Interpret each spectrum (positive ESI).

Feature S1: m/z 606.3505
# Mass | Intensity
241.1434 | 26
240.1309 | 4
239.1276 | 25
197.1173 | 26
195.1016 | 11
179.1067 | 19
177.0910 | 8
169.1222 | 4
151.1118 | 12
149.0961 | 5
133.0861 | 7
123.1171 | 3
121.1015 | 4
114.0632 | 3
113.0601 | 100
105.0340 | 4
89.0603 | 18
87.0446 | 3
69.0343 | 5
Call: By mass alone: 113.0601 C6H9O2+, 89.0603 C4H9O2+. Eluted at 932 s.

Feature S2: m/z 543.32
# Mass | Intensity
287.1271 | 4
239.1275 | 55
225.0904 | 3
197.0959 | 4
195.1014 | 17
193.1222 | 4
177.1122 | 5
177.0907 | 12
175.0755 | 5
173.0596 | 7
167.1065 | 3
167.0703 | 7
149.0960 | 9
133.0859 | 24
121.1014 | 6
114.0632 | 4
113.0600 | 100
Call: By mass alone: 121.1014 C9H13+, 113.0600 C6H9O2+. Eluted at 939 s.

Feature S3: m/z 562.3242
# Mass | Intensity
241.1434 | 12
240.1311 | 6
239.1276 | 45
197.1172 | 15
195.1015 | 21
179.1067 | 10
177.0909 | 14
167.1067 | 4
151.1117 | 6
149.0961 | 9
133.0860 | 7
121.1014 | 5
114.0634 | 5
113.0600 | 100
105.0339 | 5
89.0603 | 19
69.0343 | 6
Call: By mass alone: 113.0600 C6H9O2+, 89.0603 C4H9O2+, 69.0343 C4H5O+. Eluted at 936 s.

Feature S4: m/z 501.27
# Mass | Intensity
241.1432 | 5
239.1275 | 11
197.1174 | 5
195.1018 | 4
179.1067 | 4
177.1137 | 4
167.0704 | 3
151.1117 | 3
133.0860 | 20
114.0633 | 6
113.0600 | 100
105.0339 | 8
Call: By mass alone: 113.0600 C6H9O2+. Eluted at 937 s.

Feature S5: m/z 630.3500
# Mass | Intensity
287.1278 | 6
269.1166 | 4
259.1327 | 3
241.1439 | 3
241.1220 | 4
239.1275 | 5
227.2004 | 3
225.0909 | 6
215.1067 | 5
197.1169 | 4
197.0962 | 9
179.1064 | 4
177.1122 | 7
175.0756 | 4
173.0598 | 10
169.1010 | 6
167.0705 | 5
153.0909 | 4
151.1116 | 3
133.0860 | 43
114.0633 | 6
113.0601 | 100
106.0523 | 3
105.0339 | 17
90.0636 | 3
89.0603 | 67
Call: By mass alone: 113.0601 C6H9O2+, 89.0603 C4H9O2+. Eluted at 933 s.

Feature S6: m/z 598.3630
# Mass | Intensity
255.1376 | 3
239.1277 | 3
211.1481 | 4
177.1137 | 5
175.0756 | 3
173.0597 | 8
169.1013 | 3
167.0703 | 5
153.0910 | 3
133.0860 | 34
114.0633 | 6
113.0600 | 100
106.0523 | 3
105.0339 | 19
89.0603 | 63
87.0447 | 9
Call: By mass alone: 113.0600 C6H9O2+, 89.0603 C4H9O2+, 87.0447 C4H7O2+. Eluted at 938 s.

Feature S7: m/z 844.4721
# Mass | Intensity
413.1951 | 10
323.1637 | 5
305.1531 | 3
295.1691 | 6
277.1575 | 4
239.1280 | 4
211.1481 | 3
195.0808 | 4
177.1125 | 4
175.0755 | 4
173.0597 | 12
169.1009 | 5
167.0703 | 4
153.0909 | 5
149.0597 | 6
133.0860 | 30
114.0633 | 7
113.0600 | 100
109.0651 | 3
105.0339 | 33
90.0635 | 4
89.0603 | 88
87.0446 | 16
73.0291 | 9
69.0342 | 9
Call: By mass alone: 113.0600 C6H9O2+, 89.0603 C4H9O2+, 87.0446 C4H7O2+, 73.0291 C3H5O2+, 69.0342 C4H5O+. Eluted at 931 s.

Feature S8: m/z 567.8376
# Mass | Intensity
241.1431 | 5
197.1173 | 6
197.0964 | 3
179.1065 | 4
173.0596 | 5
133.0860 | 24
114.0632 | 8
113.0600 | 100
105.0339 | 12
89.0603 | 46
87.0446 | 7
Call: By mass alone: 113.0600 C6H9O2+, 89.0603 C4H9O2+, 87.0446 C4H7O2+. Eluted at 938 s.

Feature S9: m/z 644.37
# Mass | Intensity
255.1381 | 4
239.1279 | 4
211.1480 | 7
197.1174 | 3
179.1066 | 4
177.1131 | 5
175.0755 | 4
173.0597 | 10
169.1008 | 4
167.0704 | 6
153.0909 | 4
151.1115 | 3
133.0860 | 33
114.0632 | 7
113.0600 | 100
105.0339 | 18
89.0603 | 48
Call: By mass alone: 113.0600 C6H9O2+, 89.0603 C4H9O2+. Eluted at 941 s.

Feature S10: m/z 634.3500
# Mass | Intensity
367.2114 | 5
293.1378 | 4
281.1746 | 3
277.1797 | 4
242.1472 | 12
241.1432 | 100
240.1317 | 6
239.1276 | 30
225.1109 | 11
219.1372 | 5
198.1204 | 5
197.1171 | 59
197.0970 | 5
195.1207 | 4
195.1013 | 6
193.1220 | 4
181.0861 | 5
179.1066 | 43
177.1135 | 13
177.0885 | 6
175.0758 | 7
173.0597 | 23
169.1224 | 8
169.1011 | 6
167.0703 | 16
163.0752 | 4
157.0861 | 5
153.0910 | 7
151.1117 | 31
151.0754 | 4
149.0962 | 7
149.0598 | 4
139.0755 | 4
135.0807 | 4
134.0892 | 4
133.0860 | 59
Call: Unassigned. Eluted at 940 s.

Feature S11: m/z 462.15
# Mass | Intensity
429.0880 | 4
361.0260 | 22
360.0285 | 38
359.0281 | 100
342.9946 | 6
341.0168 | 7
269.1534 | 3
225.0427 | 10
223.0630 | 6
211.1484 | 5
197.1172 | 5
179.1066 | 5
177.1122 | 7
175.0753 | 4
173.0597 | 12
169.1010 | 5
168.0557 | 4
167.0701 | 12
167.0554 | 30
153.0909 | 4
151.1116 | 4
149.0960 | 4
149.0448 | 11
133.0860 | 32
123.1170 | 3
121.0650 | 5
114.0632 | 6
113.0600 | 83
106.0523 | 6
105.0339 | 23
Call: Reads as siloxane background ion. Eluted at 931 s.

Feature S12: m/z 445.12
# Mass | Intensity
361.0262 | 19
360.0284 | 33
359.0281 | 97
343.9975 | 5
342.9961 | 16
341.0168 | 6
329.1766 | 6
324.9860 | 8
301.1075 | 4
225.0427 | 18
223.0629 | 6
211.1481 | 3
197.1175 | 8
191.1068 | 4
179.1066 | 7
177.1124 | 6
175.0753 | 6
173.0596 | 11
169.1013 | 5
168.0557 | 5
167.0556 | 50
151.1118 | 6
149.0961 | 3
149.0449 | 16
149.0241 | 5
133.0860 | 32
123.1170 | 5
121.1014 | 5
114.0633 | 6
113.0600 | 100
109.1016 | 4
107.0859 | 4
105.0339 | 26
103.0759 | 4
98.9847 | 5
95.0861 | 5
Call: Reads as siloxane background ion. Eluted at 936 s.

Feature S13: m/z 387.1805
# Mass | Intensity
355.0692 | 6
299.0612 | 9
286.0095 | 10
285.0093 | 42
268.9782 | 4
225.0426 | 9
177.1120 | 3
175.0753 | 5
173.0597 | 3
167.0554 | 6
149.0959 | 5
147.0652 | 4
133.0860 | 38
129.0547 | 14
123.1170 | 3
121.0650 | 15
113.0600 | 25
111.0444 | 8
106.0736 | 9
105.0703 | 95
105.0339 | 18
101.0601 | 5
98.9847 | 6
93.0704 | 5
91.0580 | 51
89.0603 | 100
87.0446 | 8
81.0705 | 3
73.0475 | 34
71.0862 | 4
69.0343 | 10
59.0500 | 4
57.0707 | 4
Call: By mass alone: 113.0600 C6H9O2+, 111.0444 C6H7O2+, 105.0703 C8H9+, 101.0601 C5H9O2+, 89.0603 C4H9O2+, 87.0446 C4H7O2+, 69.0343 C4H5O+. Eluted at 936 s.

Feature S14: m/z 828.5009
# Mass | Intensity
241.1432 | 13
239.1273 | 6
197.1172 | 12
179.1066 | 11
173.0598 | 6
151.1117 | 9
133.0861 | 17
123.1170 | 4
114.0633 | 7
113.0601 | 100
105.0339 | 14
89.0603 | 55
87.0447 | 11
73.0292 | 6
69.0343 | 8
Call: By mass alone: 113.0601 C6H9O2+, 89.0603 C4H9O2+, 87.0447 C4H7O2+, 73.0292 C3H5O2+, 69.0343 C4H5O+. Eluted at 931 s.

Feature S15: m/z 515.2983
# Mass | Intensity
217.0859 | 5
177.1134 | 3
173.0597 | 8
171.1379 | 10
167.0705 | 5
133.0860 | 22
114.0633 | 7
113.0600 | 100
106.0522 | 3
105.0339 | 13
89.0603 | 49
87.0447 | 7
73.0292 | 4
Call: By mass alone: 113.0600 C6H9O2+, 89.0603 C4H9O2+, 87.0447 C4H7O2+. Eluted at 937 s.

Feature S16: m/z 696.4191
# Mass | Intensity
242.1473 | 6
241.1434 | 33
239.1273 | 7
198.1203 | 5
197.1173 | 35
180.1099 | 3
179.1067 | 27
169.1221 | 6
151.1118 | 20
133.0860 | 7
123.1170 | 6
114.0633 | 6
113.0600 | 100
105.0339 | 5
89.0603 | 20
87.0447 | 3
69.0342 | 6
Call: By mass alone: 123.1170 C9H15+, 113.0600 C6H9O2+, 89.0603 C4H9O2+, 69.0342 C4H5O+. Eluted at 933 s.

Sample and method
Sample origin: Theonella swinhoei
MS platform: Q Exactive
Preparation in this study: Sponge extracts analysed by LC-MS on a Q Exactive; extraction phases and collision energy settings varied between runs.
Study: Theonella swinhoei (white chemotype)
